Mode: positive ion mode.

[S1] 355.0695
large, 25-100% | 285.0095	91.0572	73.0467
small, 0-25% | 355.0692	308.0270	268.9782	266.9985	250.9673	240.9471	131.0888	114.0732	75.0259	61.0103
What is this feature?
Likely siloxane background ion. Retention 0.8 min. Collision energy 50.

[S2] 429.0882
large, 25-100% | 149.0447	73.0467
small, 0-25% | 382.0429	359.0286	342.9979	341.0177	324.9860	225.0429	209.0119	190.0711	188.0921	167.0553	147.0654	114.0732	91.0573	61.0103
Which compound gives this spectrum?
Likely siloxane background ion. Retention 0.8 min. Collision energy 50.

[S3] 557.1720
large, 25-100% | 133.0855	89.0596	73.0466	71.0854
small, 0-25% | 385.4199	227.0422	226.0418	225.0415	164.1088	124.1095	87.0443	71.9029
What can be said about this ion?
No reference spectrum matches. No confident formula. By mass alone: 133.0855 C6H13O3+, 89.0596 C4H9O2+, 87.0443 C4H7O2+, 71.0854 C5H11+. Commonly read as 133.0855 (polyethylene glycol unit), 89.0596 (polyethylene glycol unit), though other structures fit. Retention 0.8 min. Collision energy 50.

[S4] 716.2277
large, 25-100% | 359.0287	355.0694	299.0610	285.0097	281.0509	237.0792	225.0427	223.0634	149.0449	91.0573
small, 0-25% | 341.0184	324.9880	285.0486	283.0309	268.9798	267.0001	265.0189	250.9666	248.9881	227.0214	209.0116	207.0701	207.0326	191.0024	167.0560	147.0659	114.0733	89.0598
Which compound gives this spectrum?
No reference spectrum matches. No confident formula. By mass alone: 167.0560 C6H7N4O2+, 89.0598 C4H9O2+. Retention 0.8 min. Collision energy 50.

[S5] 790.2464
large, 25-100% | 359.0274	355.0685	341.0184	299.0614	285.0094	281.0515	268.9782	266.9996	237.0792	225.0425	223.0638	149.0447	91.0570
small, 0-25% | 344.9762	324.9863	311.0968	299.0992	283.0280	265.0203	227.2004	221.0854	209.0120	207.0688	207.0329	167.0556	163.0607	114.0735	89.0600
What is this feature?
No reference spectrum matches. No confident formula. By mass alone: 149.0447 C5H9O5+, 89.0600 C4H9O2+. Retention 0.8 min. Collision energy 50.

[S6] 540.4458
large, 25-100% | 133.0866	89.0598	71.0854 [C5H11+]
small, 0-25% | 467.0573	340.3221	323.3831	283.2631 [C18H35O2+]	178.8285	151.0427	123.1168 [C9H15+]	109.1013 [C8H13+]	102.0914	87.0437 [C4H7O2+]	85.1013 [C6H13+]	81.0702 [C6H9+]	73.0467
What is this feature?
Tentatively CCCCCCCCCCCCCCOCCOCCOCCOCCOCCOCCOCCO or a related isomer (C28H58O8, [M+NH4]+). Retention 0.8 min. Collision energy 50.
Chance of each structure for C28H58O8 [M+NH4]+: CCCCCCCCCCCCCCOCCOCCOCCOCCOCCOCCOCCO (0.51); none of these (0.49)

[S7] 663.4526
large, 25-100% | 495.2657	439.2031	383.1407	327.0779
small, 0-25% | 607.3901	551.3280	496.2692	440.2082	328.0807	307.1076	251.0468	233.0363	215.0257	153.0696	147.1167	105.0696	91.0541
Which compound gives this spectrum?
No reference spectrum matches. Formula candidates: C42H64O4P+ (91% of fragment height). Top candidate: [M+H]+ of C42H63O4P. If C42H64O4P+: fragments: 551.3280 C34H48O4P+, 495.2657 C30H40O4P+, 439.2031 C26H32O4P+, 383.1407 C22H24O4P+, 327.0779 C18H16O4P+, 251.0468 C12H12O4P+, 147.1167 C11H15+, 91.0541 C7H7+. Retention 0.8 min. Collision energy 50.

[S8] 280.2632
large, 25-100% | 266.9990	265.0202	109.1010 [C8H13+]	97.1011 [C7H13+]	95.0853 [C7H11+]	83.0853 [C6H11+]	81.0698 [C6H9+]	73.0467	69.0697 [C5H9+]	67.0541 [C5H7+]	57.0698 [C4H9+]	55.0541 [C4H7+]
small, 0-25% | 263.2357	248.9887	245.2278	225.0427	147.1166 [C11H15+]	133.1011 [C10H13+]	123.1171 [C9H15+]	119.0855 [C9H11+]	107.0858 [C8H11+]	105.0699 [C8H9+]	93.0700 [C7H9+]	91.0564	86.0600 [C4H8NO+]	83.0491 [C5H7O+]	79.0543 [C6H7+]	71.0853 [C5H11+]
Identity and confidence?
Tentatively the lipid FA 18:2 amide (C18H33NO, [M+H]+). Retention 0.8 min. Collision energy 50.

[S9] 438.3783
large, 25-100% | 227.2011 [C14H27O2+]	89.0596	85.1013 [C6H13+]	71.0857 [C5H11+]	70.0651	57.0698 [C4H9+]
small, 0-25% | 166.0871	146.0966	133.0863
Annotation?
Best ion formula, uncertain: C23H52NO6+. Retention 0.8 min. Collision energy 50.

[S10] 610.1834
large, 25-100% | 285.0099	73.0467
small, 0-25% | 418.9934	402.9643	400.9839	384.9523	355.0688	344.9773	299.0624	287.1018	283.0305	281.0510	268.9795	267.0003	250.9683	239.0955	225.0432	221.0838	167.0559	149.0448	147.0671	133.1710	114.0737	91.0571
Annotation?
Likely siloxane background ion. Retention 0.8 min. Collision energy 50.

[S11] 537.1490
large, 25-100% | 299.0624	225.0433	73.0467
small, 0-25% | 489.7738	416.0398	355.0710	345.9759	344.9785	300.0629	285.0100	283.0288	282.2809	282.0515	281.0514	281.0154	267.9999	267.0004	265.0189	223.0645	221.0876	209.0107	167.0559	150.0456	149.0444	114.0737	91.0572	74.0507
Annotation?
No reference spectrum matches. No confident formula. By mass alone: 167.0559 C6H7N4O2+, 149.0444 C5H9O5+. Retention 0.8 min. Collision energy 50.

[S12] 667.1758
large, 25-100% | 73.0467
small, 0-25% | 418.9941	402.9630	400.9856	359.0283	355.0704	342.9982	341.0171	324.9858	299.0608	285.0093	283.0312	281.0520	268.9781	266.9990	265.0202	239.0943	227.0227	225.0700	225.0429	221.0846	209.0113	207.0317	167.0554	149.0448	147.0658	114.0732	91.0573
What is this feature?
Likely siloxane background ion. Retention 0.8 min. Collision energy 50.

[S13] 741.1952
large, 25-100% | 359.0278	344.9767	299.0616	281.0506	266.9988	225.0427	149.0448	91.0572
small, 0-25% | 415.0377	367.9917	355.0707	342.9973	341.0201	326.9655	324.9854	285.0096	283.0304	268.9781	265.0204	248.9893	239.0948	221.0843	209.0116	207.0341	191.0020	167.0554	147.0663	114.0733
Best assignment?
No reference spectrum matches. No confident formula. By mass alone: 149.0448 C5H9O5+, 147.0663 C7H7N4+. Retention 0.8 min. Collision energy 50.

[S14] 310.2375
large, 25-100% | 293.2094	287.0081	270.9765	109.1012 [C8H13+]	107.0854 [C8H11+]	105.0700 [C8H9+]	95.0856 [C7H11+]	93.0701 [C7H9+]	81.0699 [C6H9+]	79.0542 [C6H7+]	69.0699 [C5H9+]	67.0542 [C5H7+]	59.0492 [C3H7O+]	57.0699 [C4H9+]	55.0542 [C4H7+]
small, 0-25% | 275.2016	146.1475	126.8917	121.1005 [C9H13+]	109.9886	87.9845	71.0042	57.0336 [C3H5O+]	55.0179 [C3H3O+]
What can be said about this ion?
Ion C18H32NO3+, likely [M+NH4]+ of C18H28O3; structure open. Retention 0.8 min. Collision energy 50.

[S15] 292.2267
large, 25-100% | 292.2273 [C18H30NO2+ (precursor)]	275.1996 [C18H27O2+ (loss of NH3)]	274.2167 [C18H28NO+ (loss of H2O)]	268.9794	179.1430 [C12H19O+]	163.1120 [C11H15O+]	151.1113 [C10H15O+]	149.0961 [C10H13O+]	119.0863 [C9H11+]	117.0690 [C9H9+]	109.1014 [C8H13+]	109.0647 [C7H9O+]	107.0856 [C8H11+]	107.0495 [C7H7O+]	105.0698 [C8H9+]	98.0965 [C6H12N+]	95.0852 [C7H11+]	95.0492 [C6H7O+]	93.0697 [C7H9+]	91.0541 [C7H7+]	81.0698 [C6H9+]	81.0339 [C5H5O+]	79.0541 [C6H7+]	69.0697 [C5H9+]	67.0544 [C5H7+]	57.0698 [C4H9+]	55.0542 [C4H7+]	55.0179 [C3H3O+]
What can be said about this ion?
Composition C18H30NO2+; not identified further. Retention 0.8 min. Collision energy 50.

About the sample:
Acquired on: Thermo Orbitrap Exploris 240
Run type: pooled QC
Run details: material: Bacterial cells
Dataset: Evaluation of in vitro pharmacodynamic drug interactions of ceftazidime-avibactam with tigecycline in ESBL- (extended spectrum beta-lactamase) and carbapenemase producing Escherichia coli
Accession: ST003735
